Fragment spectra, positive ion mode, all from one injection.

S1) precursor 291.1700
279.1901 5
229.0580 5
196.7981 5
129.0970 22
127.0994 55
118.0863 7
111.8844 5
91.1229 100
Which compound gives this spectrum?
Ion formula probably C16H23N2O3+. Much of the strong signal is not assigned to this ion. RT = 0.5 min

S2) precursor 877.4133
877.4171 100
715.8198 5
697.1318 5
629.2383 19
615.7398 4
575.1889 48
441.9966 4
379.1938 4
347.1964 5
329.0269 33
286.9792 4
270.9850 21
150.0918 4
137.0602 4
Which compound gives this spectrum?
Unknown. RT = 8.0 min

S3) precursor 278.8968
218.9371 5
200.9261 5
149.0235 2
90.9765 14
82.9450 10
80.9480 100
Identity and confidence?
Likely inorganic or metal-containing ion. RT = 0.6 min

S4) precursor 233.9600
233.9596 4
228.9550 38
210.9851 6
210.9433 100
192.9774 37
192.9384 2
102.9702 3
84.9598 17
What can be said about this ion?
Likely inorganic or metal-containing ion. RT = 0.5 min

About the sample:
Mass spectrometer: Q Exactive
Method: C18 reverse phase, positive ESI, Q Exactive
Run type: blank
Dataset: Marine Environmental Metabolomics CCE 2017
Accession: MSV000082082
